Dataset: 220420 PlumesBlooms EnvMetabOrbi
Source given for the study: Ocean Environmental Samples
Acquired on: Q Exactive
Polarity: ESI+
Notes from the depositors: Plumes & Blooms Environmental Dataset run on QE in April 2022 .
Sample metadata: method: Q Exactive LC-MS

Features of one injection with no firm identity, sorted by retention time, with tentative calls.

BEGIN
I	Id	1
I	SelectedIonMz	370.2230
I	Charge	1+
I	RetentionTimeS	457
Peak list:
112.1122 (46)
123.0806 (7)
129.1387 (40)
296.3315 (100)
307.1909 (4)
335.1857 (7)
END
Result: Composition C19H32NO6+; not identified further. This scan alone may not settle the call. Some main peaks are unassigned, so the spectrum may be mixed.

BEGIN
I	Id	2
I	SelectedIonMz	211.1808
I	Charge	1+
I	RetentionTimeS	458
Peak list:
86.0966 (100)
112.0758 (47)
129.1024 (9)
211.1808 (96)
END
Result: [M+H]+ of C12H22N2O, probably N-cyclohexylpiperidine-1-carboxamide, O=C(NC1CCCCC1)N1CCCCC1.
Fragment ions: m/z 86.0966 C5H12N+ (*N1CCCCC1) | m/z 112.0758 C6H10NO+ (*C(=O)N1CCCCC1) | m/z 129.1024 C6H13N2O+ (*NC(=O)N1CCCCC1) | m/z 211.1808 C12H23N2O+ (precursor)
Chance of each structure for C12H22N2O [M+H]+: N-cyclohexylpiperidine-1-carboxamide, O=C(NC1CCCCC1)N1CCCCC1, p=72% | not listed, p=28%

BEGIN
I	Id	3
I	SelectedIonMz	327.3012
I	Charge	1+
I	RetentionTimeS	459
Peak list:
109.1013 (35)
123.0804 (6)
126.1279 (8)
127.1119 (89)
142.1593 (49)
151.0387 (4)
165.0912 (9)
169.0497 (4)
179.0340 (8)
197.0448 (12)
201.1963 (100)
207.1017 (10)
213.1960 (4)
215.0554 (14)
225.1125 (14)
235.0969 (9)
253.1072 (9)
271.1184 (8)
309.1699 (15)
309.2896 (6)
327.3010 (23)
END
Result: Likely formula C19H38N2O2 ([M+H]+, ion C19H39N2O2+).
Fragment ions: m/z 109.1013 C8H13+ | m/z 123.0804 C8H11O+ | m/z 126.1279 C8H16N+ | m/z 127.1119 C8H15O+ | m/z 142.1593 C9H20N+ | m/z 165.0912 C10H13O2+ | m/z 201.1963 C11H25N2O+ | m/z 213.1960 C12H25N2O+ | m/z 309.2896 C19H37N2O+ (H2O lost) | m/z 327.3010 C19H39N2O2+ (precursor)

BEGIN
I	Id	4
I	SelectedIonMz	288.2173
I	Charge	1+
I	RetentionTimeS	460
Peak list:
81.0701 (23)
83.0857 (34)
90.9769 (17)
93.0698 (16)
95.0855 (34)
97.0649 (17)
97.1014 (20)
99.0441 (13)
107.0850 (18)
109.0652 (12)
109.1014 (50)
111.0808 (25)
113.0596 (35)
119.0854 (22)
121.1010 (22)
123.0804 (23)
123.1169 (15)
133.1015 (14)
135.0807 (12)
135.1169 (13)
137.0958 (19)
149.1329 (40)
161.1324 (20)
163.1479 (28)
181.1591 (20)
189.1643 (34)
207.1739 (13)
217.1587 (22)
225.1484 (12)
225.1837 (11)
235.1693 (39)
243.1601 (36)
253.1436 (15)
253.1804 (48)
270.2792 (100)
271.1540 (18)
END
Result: Likely formula C15H26O4 ([M+NH4]+, ion C15H30NO4+).
Fragment ions: m/z 81.0701 C6H9+ | m/z 83.0857 C6H11+ | m/z 93.0698 C7H9+ | m/z 95.0855 C7H11+ | m/z 97.0649 C6H9O+ | m/z 97.1014 C7H13+ | m/z 99.0441 C5H7O2+ | m/z 107.0850 C8H11+ | m/z 109.0652 C7H9O+ | m/z 109.1014 C8H13+ | m/z 111.0808 C7H11O+ | m/z 113.0596 C6H9O2+ | m/z 119.0854 C9H11+ | m/z 121.1010 C9H13+ | m/z 123.0804 C8H11O+ | m/z 123.1169 C9H15+ | m/z 133.1015 C10H13+ | m/z 135.0807 C9H11O+ | m/z 135.1169 C10H15+ | m/z 137.0958 C9H13O+ | m/z 149.1329 C11H17+ | m/z 161.1324 C12H17+ | m/z 163.1479 C12H19+ | m/z 181.1591 C12H21O+ | m/z 189.1643 C14H21+ (CH9NO4 lost) | m/z 207.1739 C14H23O+ (CH7NO3 lost) | m/z 217.1587 C15H21O+ (H9NO3 lost) | m/z 225.1484 C13H21O3+ (C2H9NO lost) | m/z 235.1693 C15H23O2+ (2 H2O + NH3 lost) | m/z 243.1601 C13H23O4+ (C2H7N lost) | m/z 253.1804 C15H25O3+ (H2O + NH3 lost)

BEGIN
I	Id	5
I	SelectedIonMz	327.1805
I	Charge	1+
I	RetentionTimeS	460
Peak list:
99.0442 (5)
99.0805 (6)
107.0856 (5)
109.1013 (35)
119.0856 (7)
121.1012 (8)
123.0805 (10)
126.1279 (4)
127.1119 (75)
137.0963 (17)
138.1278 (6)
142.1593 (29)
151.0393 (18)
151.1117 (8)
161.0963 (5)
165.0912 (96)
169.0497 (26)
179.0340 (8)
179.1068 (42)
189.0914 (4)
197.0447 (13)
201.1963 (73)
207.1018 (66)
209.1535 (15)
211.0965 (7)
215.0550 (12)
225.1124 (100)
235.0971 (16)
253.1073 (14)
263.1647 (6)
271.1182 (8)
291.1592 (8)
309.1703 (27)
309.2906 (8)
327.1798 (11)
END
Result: Likely formula C17H26O6 ([M+H]+, ion C17H27O6+).
Fragment ions: m/z 99.0442 C5H7O2+ | m/z 99.0805 C6H11O+ | m/z 107.0856 C8H11+ | m/z 109.1013 C8H13+ | m/z 119.0856 C9H11+ | m/z 121.1012 C9H13+ | m/z 123.0805 C8H11O+ | m/z 127.1119 C8H15O+ | m/z 137.0963 C9H13O+ | m/z 151.0393 C8H7O3+ | m/z 151.1117 C10H15O+ | m/z 161.0963 C11H13O+ | m/z 165.0912 C10H13O2+ | m/z 169.0497 C8H9O4+ | m/z 179.0340 C9H7O4+ | m/z 179.1068 C11H15O2+ | m/z 197.0447 C9H9O5+ | m/z 207.1018 C12H15O3+ | m/z 209.1535 C13H21O2+ | m/z 211.0965 C11H15O4+ | m/z 215.0550 C9H11O6+ | m/z 225.1124 C12H17O4+ | m/z 253.1073 C13H17O5+ (C4H10O lost) | m/z 263.1647 C16H23O3+ (CH2O2 + H2O lost) | m/z 271.1182 C13H19O6+ (C4H8 lost) | m/z 291.1592 C17H23O4+ (2 H2O lost) | m/z 309.1703 C17H25O5+ (H2O lost) | m/z 327.1798 C17H27O6+ (precursor)

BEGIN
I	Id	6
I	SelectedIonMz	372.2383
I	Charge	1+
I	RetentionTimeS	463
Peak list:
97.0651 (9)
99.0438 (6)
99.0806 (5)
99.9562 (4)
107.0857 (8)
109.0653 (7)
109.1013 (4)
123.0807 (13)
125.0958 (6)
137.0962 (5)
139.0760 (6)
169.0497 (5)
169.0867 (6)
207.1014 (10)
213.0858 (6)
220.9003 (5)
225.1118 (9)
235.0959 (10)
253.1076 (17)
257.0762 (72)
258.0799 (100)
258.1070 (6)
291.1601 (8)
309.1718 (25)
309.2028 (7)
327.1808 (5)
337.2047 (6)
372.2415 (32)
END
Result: By mass alone: 169.0867 C9H13O3+, 139.0760 C8H11O2+, 123.0807 C8H11O+, 109.0653 C7H9O+, 107.0857 C8H11+, 99.0806 C6H11O+, 99.0438 C5H7O2+, 97.0651 C6H9O+.

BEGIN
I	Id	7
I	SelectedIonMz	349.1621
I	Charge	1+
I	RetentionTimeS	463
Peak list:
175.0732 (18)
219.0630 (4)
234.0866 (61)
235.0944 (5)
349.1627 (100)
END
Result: Tentative composition C17H26NaO6+.
Fragment ions: m/z 175.0732 C9H12NaO2+ | m/z 219.0630 C10H12NaO4+ | m/z 234.0866 C11H15NaO4+• | m/z 235.0944 C11H16NaO4+ | m/z 349.1627 C17H26NaO6+ (precursor)

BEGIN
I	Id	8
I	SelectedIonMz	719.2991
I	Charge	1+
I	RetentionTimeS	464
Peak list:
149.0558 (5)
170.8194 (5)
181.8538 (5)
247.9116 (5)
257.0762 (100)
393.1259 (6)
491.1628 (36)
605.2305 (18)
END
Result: Formula candidates: C30H47N4O16+ 0.21.
